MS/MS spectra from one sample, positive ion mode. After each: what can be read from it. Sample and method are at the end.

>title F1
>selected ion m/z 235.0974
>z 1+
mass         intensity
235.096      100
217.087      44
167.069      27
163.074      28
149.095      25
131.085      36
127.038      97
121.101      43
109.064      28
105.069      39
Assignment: Ion C13H15O4+, likely [M+H]+ of C13H14O4; structure open. RT 3.9 min.
Candidates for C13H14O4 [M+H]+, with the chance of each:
CC1OC(=O)C2=C1OC1C=CCC(C)(C1)C2=O, p=0.13
none of these, p=0.87
Peaks:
235.096 C13H15O4+ precursor
167.069 C9H11O3+ loss of C4H4O
163.074 C10H11O2+ loss of C3H4O2
149.095 C10H13O+ loss of C3H2O3
131.085 C10H11+ loss of C3H4O4
127.038 C6H7O3+ loss of C7H8O
121.101 C9H13+ loss of C4H2O4
109.064 C7H9O+ loss of C6H6O3
105.069 C8H9+ loss of C5H6O4

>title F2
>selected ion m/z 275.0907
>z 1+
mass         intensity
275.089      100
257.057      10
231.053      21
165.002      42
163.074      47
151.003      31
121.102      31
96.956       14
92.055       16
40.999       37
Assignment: Low-mass fragments fit 121.102 C9H13+. Formula: undetermined. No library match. RT 3.8 min.

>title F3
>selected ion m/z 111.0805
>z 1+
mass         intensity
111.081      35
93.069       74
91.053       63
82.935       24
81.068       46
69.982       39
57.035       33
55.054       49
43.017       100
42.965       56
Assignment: Tentative composition C7H11O+. RT 3.8 min.

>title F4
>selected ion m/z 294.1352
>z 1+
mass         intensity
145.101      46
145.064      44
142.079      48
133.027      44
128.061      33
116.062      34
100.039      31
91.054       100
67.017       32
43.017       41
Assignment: Ion C15H20NO5+, likely [M+H]+ of C15H19NO5; structure open. RT 3.8 min.
Peaks:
145.101 C11H13+ loss of C4H7NO5
145.064 C10H9O+ loss of C5H11NO4
133.027 C8H5O2+ loss of C7H15NO3
128.061 C10H8+•
116.062 C9H8+•
100.039 C4H6NO2+ loss of C11H14O3
91.054 C7H7+
67.017 C4H3O+
43.017 C2H3O+

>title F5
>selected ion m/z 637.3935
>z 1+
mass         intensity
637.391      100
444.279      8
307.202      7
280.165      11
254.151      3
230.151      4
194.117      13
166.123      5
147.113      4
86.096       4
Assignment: Tentative composition C31H53N6O8+. RT 3.9 min.
Peaks:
637.391 C31H53N6O8+ precursor
444.279 C20H38N5O6+ loss of C11H15NO2
307.202 C17H27N2O3+
280.165 C14H22N3O3+
194.117 C11H16NO2+
166.123 C10H16NO+
86.096 C5H12N+

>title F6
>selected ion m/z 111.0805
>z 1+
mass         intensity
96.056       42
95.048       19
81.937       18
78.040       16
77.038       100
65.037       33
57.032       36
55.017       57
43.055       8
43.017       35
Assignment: Ion C7H11O+, likely [M+H]+ of C7H10O; structure open. RT 3.8 min.
Candidates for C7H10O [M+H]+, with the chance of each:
4,4-Dimethyl-2-cyclopenten-1-one, CC1(C)C=CC(=O)C1, p=0.10
3,5-dimethylcyclopent-2-en-1-one, CC1=CC(=O)C(C)C1, p=0.04
none of these, p=0.86
Peaks:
95.048 C6H7O+ loss of CH4
77.038 C6H5+ loss of CH6O
57.032 C3H5O+ loss of C4H6
55.017 C3H3O+ loss of C4H8
43.055 C3H7+ loss of C4H4O
43.017 C2H3O+ loss of C5H8

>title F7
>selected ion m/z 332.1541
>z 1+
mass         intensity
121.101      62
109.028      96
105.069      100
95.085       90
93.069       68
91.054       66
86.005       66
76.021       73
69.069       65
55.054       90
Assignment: Ion C15H26NO5S+, likely [M+H]+ of C15H25NO5S; structure open. Class: Carboxylic acids and derivatives. This scan alone may not settle the call. RT 3.8 min.
Peaks:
121.101 C9H13+
109.028 C6H5O2+
105.069 C8H9+
95.085 C7H11+
93.069 C7H9+
91.054 C7H7+
86.005 C3H4NS+
76.021 C2H6NS+
69.069 C5H9+
55.054 C4H7+

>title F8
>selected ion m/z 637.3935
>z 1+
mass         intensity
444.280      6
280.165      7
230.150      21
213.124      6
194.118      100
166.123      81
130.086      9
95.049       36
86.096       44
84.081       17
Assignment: Tentative composition C31H53N6O8+. RT 3.9 min.
Peaks:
444.280 C20H38N5O6+ loss of C11H15NO2
280.165 C14H22N3O3+
213.124 C10H17N2O3+
194.118 C11H16NO2+
166.123 C10H16NO+
130.086 C6H12NO2+
95.049 C6H7O+
86.096 C5H12N+
84.081 C5H10N+

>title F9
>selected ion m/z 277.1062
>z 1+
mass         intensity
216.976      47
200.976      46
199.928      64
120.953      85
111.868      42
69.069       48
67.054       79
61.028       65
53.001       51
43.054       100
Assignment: Low-mass fragments fit 69.069 C5H9+, 67.054 C5H7+, 61.028 C2H5O2+, 43.054 C3H7+. Formula: undetermined. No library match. RT 3.9 min.

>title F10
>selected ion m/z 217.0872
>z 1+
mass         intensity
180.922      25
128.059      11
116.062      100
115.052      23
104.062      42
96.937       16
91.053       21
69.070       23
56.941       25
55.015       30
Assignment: Tentative composition C13H13O3+. RT 3.9 min.
Peaks:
116.062 C9H8+•
104.062 C8H8+•
69.070 C5H9+ loss of C8H4O3

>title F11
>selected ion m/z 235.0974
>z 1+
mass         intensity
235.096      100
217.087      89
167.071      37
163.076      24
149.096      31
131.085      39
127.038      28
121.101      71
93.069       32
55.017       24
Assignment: Ion C13H15O4+, likely [M+H]+ of C13H14O4; structure open. RT 3.8 min.
Candidates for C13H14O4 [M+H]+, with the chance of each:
CC1OC(=O)C2=C1OC1C=CCC(C)(C1)C2=O, p=0.14
none of these, p=0.86
Peaks:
235.096 C13H15O4+ precursor
167.071 C9H11O3+ loss of C4H4O
149.096 C10H13O+ loss of C3H2O3
131.085 C10H11+ loss of C3H4O4
127.038 C6H7O3+ loss of C7H8O
121.101 C9H13+ loss of C4H2O4
93.069 C7H9+ loss of C6H6O4
55.017 C3H3O+ loss of C10H12O3

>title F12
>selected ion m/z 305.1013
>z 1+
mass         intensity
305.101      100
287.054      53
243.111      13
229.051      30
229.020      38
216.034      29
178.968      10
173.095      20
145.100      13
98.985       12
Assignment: Tentative composition C14H18NaO6+. This scan alone may not settle the call. RT 3.8 min.

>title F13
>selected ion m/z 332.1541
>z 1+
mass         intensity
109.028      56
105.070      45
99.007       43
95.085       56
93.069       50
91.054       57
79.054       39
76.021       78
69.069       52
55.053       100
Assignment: Tentative composition C15H26NO5S+. RT 3.9 min.
Peaks:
109.028 C6H5O2+
105.070 C8H9+
99.007 C4H3O3+
95.085 C7H11+
93.069 C7H9+
91.054 C7H7+
79.054 C6H7+
76.021 C2H6NS+
69.069 C5H9+
55.053 C4H7+

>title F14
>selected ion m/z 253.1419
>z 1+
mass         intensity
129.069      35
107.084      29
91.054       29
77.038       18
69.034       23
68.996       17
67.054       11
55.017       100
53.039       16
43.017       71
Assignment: Ion C12H22NaO4+, likely [M+Na]+ of C12H22O4; structure open. RT 3.9 min.
Peaks:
129.069 C10H9+ loss of C2H13NaO4
91.054 C7H7+ loss of C5H15NaO4
77.038 C6H5+ loss of C6H17NaO4
69.034 C4H5O+ loss of C8H17NaO3
67.054 C5H7+ loss of C7H15NaO4
55.017 C3H3O+ loss of C9H19NaO3
53.039 C4H5+
43.017 C2H3O+

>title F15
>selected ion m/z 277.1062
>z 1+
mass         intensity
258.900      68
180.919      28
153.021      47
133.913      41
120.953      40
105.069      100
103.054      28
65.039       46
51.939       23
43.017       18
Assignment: Low-mass fragments fit 105.069 C8H9+, 103.054 C8H7+, 65.039 C5H5+, 43.017 C2H3O+. Formula: undetermined. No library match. RT 4.0 min.

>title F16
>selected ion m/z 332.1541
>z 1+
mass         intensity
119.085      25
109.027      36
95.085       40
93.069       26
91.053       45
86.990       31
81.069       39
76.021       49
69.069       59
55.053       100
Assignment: Tentative composition C15H26NO5S+. RT 4.0 min.
Peaks:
119.085 C9H11+
109.027 C6H5O2+
95.085 C7H11+
93.069 C7H9+
91.053 C7H7+
86.990 C3H3OS+
81.069 C6H9+
76.021 C2H6NS+
69.069 C5H9+
55.053 C4H7+

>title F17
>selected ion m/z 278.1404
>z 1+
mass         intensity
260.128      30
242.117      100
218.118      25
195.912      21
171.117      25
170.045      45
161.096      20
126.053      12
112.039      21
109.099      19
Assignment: Ion C15H20NO4+, likely [M+H]+ of C15H19NO4; structure open. RT 4.0 min.
Candidates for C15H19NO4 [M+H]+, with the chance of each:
Pinthunamide, CC(=CC(=O)CC12C(=O)OC3(C)CCC1CC32)C(N)=O, p=0.25
Inactone, CC1C=C(C(=O)CC2CC(=O)N=C(O)C2)C(=O)C(C)C1, p=0.06
CC=CC=CC=C(C)C(O)=C1C(=O)NC(C(C)O)C1=O (in silico), p=0.03
none of these, p=0.66
Peaks:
260.128 C15H18NO3+ loss of H2O
242.117 C15H16NO2+ loss of 2 H2O
218.118 C13H16NO2+ loss of C2H4O2
171.117 C13H15+ loss of C2H5NO4
161.096 C11H13O+ loss of C4H7NO3
126.053 C6H8NO2+ loss of C9H12O2
112.039 C5H6NO2+ loss of C10H14O2

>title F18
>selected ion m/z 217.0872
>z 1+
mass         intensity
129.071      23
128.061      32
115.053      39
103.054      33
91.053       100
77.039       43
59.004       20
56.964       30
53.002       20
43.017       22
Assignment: Ion C13H13O3+, likely [M+H]+ of C13H12O3; structure open. RT 3.8 min.
Peaks:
128.061 C10H8+•
103.054 C8H7+ loss of C5H6O3
91.053 C7H7+ loss of C6H6O3
77.039 C6H5+ loss of C7H8O3
53.002 C3HO+ loss of C10H12O2
43.017 C2H3O+ loss of C11H10O2

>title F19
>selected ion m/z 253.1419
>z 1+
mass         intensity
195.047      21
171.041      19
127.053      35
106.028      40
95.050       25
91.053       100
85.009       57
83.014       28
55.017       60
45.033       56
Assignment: Tentative composition C12H22NaO4+. RT 3.9 min.

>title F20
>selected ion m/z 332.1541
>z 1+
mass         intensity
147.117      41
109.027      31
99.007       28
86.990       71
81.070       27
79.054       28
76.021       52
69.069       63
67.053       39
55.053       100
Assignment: Tentative composition C15H26NO5S+. RT 3.9 min.
Peaks:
109.027 C6H5O2+
99.007 C4H3O3+
86.990 C3H3OS+
81.070 C6H9+
79.054 C6H7+
76.021 C2H6NS+
69.069 C5H9+
67.053 C5H7+
55.053 C4H7+

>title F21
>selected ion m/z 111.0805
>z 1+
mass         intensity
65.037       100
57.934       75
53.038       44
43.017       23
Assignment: Tentative composition C7H11O+. This scan alone may not settle the call. Much of the strong signal is not assigned to this ion. RT 3.8 min.

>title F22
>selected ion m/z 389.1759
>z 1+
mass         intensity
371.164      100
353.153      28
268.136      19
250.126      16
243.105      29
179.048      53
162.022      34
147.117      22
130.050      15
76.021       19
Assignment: Ion C17H29N2O6S+, likely [M+H]+ of C17H28N2O6S; structure open. RT 3.9 min.
Peaks:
371.164 C17H27N2O5S+ loss of H2O
353.153 C17H25N2O4S+ loss of 2 H2O
268.136 C14H22NO2S+ loss of C3H7NO4
250.126 C14H20NOS+ loss of C3H9NO5
243.105 C12H19O3S+ loss of C5H10N2O3
162.022 C5H8NO3S+
147.117 C11H15+
130.050 C5H8NO3+
76.021 C2H6NS+

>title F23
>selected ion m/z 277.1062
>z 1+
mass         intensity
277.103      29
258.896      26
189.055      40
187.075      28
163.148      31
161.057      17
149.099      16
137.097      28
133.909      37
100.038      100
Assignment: Low-mass fragments fit 137.097 C9H13O+, 100.038 C4H6NO2+. Formula: undetermined. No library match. RT 3.9 min.

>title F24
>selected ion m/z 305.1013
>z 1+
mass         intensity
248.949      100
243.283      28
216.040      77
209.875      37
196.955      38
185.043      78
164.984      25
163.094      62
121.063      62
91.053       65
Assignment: Tentative composition C14H18NaO6+. This scan alone may not settle the call. RT 3.8 min.

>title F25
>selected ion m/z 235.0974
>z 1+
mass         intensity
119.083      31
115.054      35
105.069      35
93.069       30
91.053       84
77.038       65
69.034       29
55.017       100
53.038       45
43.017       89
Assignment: Ion C13H15O4+, likely [M+H]+ of C13H14O4; structure open. RT 3.9 min.
Candidates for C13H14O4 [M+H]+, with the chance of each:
O=C(CO)C1=COC=C(CC2=CC=CCC2)O1, p=0.10
none of these, p=0.90
Peaks:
115.054 C9H7+ loss of C4H8O4
105.069 C8H9+ loss of C5H6O4
93.069 C7H9+ loss of C6H6O4
91.053 C7H7+ loss of C6H8O4
77.038 C6H5+ loss of C7H10O4
69.034 C4H5O+ loss of C9H10O3
55.017 C3H3O+ loss of C10H12O3
53.038 C4H5+ loss of C9H10O4
43.017 C2H3O+ loss of C11H12O3

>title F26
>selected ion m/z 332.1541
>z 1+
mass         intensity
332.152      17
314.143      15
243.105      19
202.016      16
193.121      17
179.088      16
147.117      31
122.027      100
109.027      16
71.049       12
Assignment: Ion C15H26NO5S+, likely [M+H]+ of C15H25NO5S; structure open. RT 3.9 min.
Peaks:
332.152 C15H26NO5S+ precursor
314.143 C15H24NO4S+ loss of H2O
243.105 C12H19O3S+ loss of C3H7NO2
202.016 C7H8NO4S+ loss of C8H18O
193.121 C12H17O2+ loss of C3H9NO3S
179.088 C11H15S+ loss of C4H11NO5
147.117 C11H15+ loss of C4H11NO5S
122.027 C3H8NO2S+
109.027 C6H5O2+
71.049 C4H7O+

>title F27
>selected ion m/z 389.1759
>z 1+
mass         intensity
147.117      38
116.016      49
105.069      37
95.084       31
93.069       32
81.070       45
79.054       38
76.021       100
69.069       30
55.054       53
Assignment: Ion C17H29N2O6S+, likely [M+H]+ of C17H28N2O6S; structure open. Class: Carboxylic acids and derivatives. This scan alone may not settle the call. RT 3.9 min.
Peaks:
147.117 C11H15+
116.016 C4H6NOS+
105.069 C8H9+
95.084 C7H11+
93.069 C7H9+
81.070 C6H9+
79.054 C6H7+
76.021 C2H6NS+
69.069 C5H9+
55.054 C4H7+

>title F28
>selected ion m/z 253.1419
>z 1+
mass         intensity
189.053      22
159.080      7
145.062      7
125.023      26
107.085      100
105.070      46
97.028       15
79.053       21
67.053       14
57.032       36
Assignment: Tentative composition C12H22NaO4+. This scan alone may not settle the call. RT 3.9 min.
Peaks:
107.085 C8H11+ loss of C4H11NaO4
105.070 C8H9+ loss of C4H13NaO4
97.028 C5H5O2+ loss of C7H17NaO2
79.053 C6H7+ loss of C6H15NaO4
67.053 C5H7+ loss of C7H15NaO4
57.032 C3H5O+ loss of C9H17NaO3

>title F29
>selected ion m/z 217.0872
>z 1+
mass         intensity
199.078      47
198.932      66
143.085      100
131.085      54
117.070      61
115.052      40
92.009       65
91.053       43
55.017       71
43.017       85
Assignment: Tentative composition C13H13O3+. RT 3.8 min.
Candidates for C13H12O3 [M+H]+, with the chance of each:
CC1CC2C(=O)OC(=O)C2c2ccccc21, p=0.14
3-[(E)-3-phenylprop-2-enyl]oxolane-2,5-dione, O=C1CC(CC=Cc2ccccc2)C(=O)O1, p=0.08
none of these, p=0.78
Peaks:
143.085 C11H11+ loss of C2H2O3
131.085 C10H11+ loss of C3H2O3
117.070 C9H9+ loss of C4H4O3
91.053 C7H7+ loss of C6H6O3
55.017 C3H3O+ loss of C10H10O2
43.017 C2H3O+ loss of C11H10O2

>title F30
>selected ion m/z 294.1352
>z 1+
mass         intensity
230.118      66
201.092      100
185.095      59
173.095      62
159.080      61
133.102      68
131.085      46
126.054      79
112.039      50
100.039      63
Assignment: Ion C15H20NO5+, likely [M+H]+ of C15H19NO5; structure open. RT 3.8 min.
Peaks:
230.118 C14H16NO2+ loss of CH2O2 + H2O
185.095 C13H13O+ loss of C2H7NO4
173.095 C12H13O+ loss of C3H7NO4
159.080 C11H11O+ loss of C4H9NO4
133.102 C10H13+ loss of C5H7NO5
131.085 C10H11+ loss of C5H9NO5
126.054 C6H8NO2+ loss of C9H12O3
112.039 C5H6NO2+ loss of C10H14O3
100.039 C4H6NO2+ loss of C11H14O3

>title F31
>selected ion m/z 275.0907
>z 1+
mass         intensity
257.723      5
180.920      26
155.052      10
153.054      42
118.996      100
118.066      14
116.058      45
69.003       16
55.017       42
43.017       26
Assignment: Low-mass fragments fit 55.017 C3H3O+, 43.017 C2H3O+. Formula: undetermined. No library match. RT 3.8 min.

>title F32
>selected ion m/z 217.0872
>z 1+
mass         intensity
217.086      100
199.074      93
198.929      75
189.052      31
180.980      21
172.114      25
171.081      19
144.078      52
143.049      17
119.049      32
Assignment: Ion C13H13O3+, likely [M+H]+ of C13H12O3; structure open. RT 3.9 min.

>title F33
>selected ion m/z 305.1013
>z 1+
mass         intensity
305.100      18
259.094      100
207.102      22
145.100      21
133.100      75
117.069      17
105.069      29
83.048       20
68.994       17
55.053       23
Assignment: Tentative composition C14H18NaO6+. This ion alone may not settle the call. RT 4.0 min.
Peaks:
305.100 C14H18NaO6+ precursor
259.094 C13H16NaO4+ loss of CH2O2
207.102 C12H15O3+ loss of C2H3NaO3
145.100 C11H13+ loss of C3H5NaO6
133.100 C10H13+ loss of C4H5NaO6
117.069 C9H9+ loss of C5H9NaO6
105.069 C8H9+
83.048 C5H7O+
68.994 CH2NaO2+
55.053 C4H7+

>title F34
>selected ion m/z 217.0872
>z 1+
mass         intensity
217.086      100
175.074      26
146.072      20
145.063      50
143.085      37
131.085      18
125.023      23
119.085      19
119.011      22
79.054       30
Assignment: Composition C13H13O3+; not identified further. RT 3.8 min.
Peaks:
217.086 C13H13O3+ precursor
175.074 C11H11O2+ loss of C2H2O
146.072 C10H10O+•
143.085 C11H11+ loss of C2H2O3
131.085 C10H11+ loss of C3H2O3
125.023 C6H5O3+ loss of C7H8
119.085 C9H11+ loss of C4H2O3
79.054 C6H7+ loss of C7H6O3

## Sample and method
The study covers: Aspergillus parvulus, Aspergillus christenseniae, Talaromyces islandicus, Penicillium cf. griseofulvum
MS platform: 6545 Q-TOF LC/MS
Project: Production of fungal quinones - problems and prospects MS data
